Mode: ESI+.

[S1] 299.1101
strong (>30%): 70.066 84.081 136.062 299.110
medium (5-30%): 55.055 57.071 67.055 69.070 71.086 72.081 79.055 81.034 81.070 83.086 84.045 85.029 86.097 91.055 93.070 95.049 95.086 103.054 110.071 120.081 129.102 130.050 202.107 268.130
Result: Small ions: 130.050 C5H8NO3+, 120.081 C8H10N+, 110.071 C5H8N3+, 103.054 C8H7+, 95.086 C7H11+, 93.070 C7H9+, 91.055 C7H7+, 86.097 C5H12N+, 85.029 C4H5O2+, 84.081 C5H10N+, 84.045 C4H6NO+, 83.086 C6H11+, 81.070 C6H9+, 81.034 C5H5O+, 79.055 C6H7+, 72.081 C4H10N+, 71.086 C5H11+, 70.066 C4H8N+, 69.070 C5H9+, 67.055 C5H7+, 57.071 C4H9+, 55.055 C4H7+. Retention time: 2.0 min.

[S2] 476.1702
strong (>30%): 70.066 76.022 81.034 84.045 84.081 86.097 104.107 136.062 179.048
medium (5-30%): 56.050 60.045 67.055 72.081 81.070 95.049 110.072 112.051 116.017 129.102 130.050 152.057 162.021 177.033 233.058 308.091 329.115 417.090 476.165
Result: Small ions: 130.050 C5H8NO3+, 112.051 C4H6N3O+, 104.107 C5H14NO+, 86.097 C5H12N+, 84.081 C5H10N+, 84.045 C4H6NO+, 81.070 C6H9+, 81.034 C5H5O+, 72.081 C4H10N+, 70.066 C4H8N+, 67.055 C5H7+, 60.045 C2H6NO+, 56.050 C3H6N+. Formula candidates: C19H30N3O9S+, score 0.08. Retention time: 2.0 min.

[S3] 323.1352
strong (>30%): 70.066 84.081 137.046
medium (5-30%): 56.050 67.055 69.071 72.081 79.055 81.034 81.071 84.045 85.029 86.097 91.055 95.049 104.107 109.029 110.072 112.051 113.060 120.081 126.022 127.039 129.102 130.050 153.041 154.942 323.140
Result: Small ions: 130.050 C5H8NO3+, 127.039 C6H7O3+, 120.081 C8H10N+, 104.107 C5H14NO+, 95.049 C6H7O+, 91.055 C7H7+, 86.097 C5H12N+, 85.029 C4H5O2+, 84.081 C5H10N+, 84.045 C4H6NO+, 81.071 C6H9+, 81.034 C5H5O+, 79.055 C6H7+, 72.081 C4H10N+, 70.066 C4H8N+, 69.071 C5H9+, 67.055 C5H7+, 56.050 C3H6N+. Formula candidates: C14H19N4O5+, score 0.10. Retention time: 2.0 min.

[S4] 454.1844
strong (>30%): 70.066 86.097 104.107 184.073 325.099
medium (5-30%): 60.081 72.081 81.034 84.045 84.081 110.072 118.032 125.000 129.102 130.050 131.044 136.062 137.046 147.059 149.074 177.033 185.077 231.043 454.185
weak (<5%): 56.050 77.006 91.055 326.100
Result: Small ions: 130.050 C5H8NO3+, 110.072 C5H8N3+, 104.107 C5H14NO+, 86.097 C5H12N+, 84.081 C5H10N+, 84.045 C4H6NO+, 81.034 C5H5O+, 72.081 C4H10N+, 70.066 C4H8N+, 60.081 C3H10N+. Retention time: 2.0 min.

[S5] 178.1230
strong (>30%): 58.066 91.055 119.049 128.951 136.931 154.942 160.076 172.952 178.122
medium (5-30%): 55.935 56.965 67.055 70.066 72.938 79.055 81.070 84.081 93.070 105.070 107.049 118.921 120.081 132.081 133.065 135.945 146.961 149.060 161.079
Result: Tentative composition C11H16NO+. Retention time: 2.0 min.

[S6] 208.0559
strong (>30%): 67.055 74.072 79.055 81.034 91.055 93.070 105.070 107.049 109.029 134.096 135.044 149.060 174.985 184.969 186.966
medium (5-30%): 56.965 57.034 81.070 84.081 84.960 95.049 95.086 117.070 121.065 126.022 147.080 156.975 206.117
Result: Small ions: 117.070 C9H9+, 105.070 C8H9+, 95.049 C6H7O+, 93.070 C7H9+, 91.055 C7H7+, 81.070 C6H9+, 81.034 C5H5O+, 79.055 C6H7+, 74.072 C2H8N3+, 67.055 C5H7+. Retention time: 2.0 min.

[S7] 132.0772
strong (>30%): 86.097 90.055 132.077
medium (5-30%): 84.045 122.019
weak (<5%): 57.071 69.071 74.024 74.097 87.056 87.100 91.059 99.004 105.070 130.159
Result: [M+H]+ of C4H9N3O2, probably Creatine, CN(CC(=O)O)C(=N)N. Likely class: Carboxylic acids and derivatives. Retention time: 2.0 min.
Peaks: 87.056: C3H7N2O+; 90.055: C3H8NO2+; 132.077: C4H10N3O2+ precursor
Ranked candidates for C4H9N3O2 [M+H]+: Creatine, CN(CC(=O)O)C(=N)N: 0.80; other: 0.20

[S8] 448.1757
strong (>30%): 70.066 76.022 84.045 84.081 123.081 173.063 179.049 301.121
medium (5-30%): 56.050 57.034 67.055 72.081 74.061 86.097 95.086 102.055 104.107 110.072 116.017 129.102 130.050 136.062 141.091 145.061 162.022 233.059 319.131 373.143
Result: Tentative composition C18H30N3O8S+. Retention time: 2.0 min.
Peaks: 56.050: C3H6N+; 57.034: C3H5O+; 67.055: C5H7+; 70.066: C4H8N+; 72.081: C4H10N+; 74.061: C3H8NO+; 76.022: C2H6NS+; 84.045: C4H6NO+; 84.081: C5H10N+; 86.097: C5H12N+; 95.086: C7H11+; 102.055: C4H8NO2+; 104.107: C5H14NO+; 110.072: C5H8N3+; 116.017: C4H6NOS+; 123.081: C8H11O+; 129.102: C6H13N2O+; 130.050: C5H8NO3+; 141.091: C8H13O2+; 145.061: C5H9N2O3+; 162.022: C5H8NO3S+; 173.063: C8H13O2S+; 179.049: C5H11N2O3S+; 301.121: C13H21N2O4S+; 319.131: C16H19N2O5+; 373.143: C16H25N2O6S+

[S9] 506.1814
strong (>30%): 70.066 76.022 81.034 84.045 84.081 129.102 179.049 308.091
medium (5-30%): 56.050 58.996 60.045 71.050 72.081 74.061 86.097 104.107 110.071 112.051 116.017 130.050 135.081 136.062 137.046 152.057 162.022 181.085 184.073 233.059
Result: Small ions: 130.050 C5H8NO3+, 112.051 C4H6N3O+, 110.071 C5H8N3+, 104.107 C5H14NO+, 86.097 C5H12N+, 84.081 C5H10N+, 84.045 C4H6NO+, 81.034 C5H5O+, 74.061 C3H8NO+, 72.081 C4H10N+, 71.050 C4H7O+, 70.066 C4H8N+, 60.045 C2H6NO+, 56.050 C3H6N+. Retention time: 2.0 min.

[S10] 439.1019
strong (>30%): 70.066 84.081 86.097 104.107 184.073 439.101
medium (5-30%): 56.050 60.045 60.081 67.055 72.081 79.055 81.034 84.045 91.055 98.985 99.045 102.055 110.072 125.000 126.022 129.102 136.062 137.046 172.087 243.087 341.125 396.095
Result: Tentative composition C17H20N4O8P+. Retention time: 2.0 min.
Peaks: 56.050: C3H6N+; 60.045: C2H6NO+; 60.081: C3H10N+; 67.055: C5H7+; 70.066: C4H8N+; 72.081: C4H10N+; 79.055: C6H7+; 81.034: C5H5O+; 84.045: C4H6NO+; 84.081: C5H10N+; 86.097: C5H12N+; 91.055: C7H7+; 98.985: H4O4P+; 99.045: C5H7O2+; 102.055: C4H8NO2+; 104.107: C5H14NO+; 110.072: C5H8N3+; 125.000: C2H6O4P+; 129.102: C6H13N2O+; 136.062: C4H10NO4+; 137.046: C5H5N4O+; 172.087: C10H10N3+; 341.125: C17H17N4O4+; 396.095: C16H19N3O7P+; 439.101: C17H20N4O8P+ precursor
Ranked candidates for C17H19N4O8P [M+H]+: Cc1cc2nc3c(O)nc(=O)nc-3n(CC(O)C(O)C3COP(=O)(O)O3)c2cc1C: 0.48; other: 0.52

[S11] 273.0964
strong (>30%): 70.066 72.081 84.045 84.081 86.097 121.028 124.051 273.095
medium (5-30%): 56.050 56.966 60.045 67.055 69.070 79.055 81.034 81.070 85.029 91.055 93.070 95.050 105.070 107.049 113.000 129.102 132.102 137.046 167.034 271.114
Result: Small ions: 124.051 C5H6N3O+, 107.049 C7H7O+, 105.070 C8H9+, 95.050 C6H7O+, 93.070 C7H9+, 91.055 C7H7+, 86.097 C5H12N+, 85.029 C4H5O2+, 84.081 C5H10N+, 84.045 C4H6NO+, 81.070 C6H9+, 81.034 C5H5O+, 79.055 C6H7+, 72.081 C4H10N+, 70.066 C4H8N+, 69.070 C5H9+, 67.055 C5H7+, 60.045 C2H6NO+, 56.050 C3H6N+. Retention time: 2.0 min.

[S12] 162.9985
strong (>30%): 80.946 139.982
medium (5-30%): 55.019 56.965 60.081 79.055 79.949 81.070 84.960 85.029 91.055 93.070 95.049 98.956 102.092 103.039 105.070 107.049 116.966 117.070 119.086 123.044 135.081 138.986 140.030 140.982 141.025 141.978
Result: Likely inorganic or metal-containing ion. A better scan would help confirm this. Retention time: 2.0 min.

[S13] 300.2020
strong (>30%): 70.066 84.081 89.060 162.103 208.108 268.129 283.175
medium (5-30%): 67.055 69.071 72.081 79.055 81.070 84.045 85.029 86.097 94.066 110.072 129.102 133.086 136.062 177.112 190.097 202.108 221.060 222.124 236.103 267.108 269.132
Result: Tentative composition C12H30NO7+. A better scan would help confirm this. Retention time: 2.0 min.
Peaks: 67.055: C5H7+; 69.071: C5H9+; 79.055: C6H7+; 81.070: C6H9+; 85.029: C4H5O2+; 89.060: C4H9O2+; 133.086: C6H13O3+; 202.108: C9H16NO4+; 283.175: C12H27O7+

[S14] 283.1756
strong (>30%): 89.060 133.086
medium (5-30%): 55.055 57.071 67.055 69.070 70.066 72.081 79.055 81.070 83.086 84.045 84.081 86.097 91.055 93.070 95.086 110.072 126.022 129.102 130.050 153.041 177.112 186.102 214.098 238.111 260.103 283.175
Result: Formula candidates: C13H23N4O3+, score 0.64. If right, neutral C13H22N4O3, [M+H]+. If C13H23N4O3+: assigned ions: 186.102 C11H12N3+, 153.041 C5H5N4O2+, 130.050 C5H8NO3+, 129.102 C6H13N2O+, 110.072 C5H8N3+, 95.086 C7H11+, 93.070 C7H9+, 91.055 C7H7+, 86.097 C5H12N+, 84.081 C5H10N+, 84.045 C4H6NO+, 83.086 C6H11+, 81.070 C6H9+, 79.055 C6H7+, 72.081 C4H10N+, 70.066 C4H8N+, 69.070 C5H9+, 67.055 C5H7+, 57.071 C4H9+, 55.055 C4H7+. Retention time: 2.0 min.

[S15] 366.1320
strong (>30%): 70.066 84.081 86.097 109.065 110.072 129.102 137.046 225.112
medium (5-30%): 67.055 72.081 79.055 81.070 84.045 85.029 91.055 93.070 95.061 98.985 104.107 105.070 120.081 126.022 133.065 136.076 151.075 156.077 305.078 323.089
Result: Small ions: 156.077 C6H10N3O2+, 120.081 C8H10N+, 105.070 C8H9+, 104.107 C5H14NO+, 95.061 C5H7N2+, 93.070 C7H9+, 91.055 C7H7+, 86.097 C5H12N+, 85.029 C4H5O2+, 84.081 C5H10N+, 84.045 C4H6NO+, 81.070 C6H9+, 79.055 C6H7+, 72.081 C4H10N+, 70.066 C4H8N+, 67.055 C5H7+. Retention time: 2.1 min.

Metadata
Species: Mus musculus
Instrument: Q Exactive
Run details: extract: methanol-water (1:1); latitude and longitude as deposited: 35.19 N, 97.44 W; method: C8 column, positive mode, Q Exactive; material: heart slices
Project: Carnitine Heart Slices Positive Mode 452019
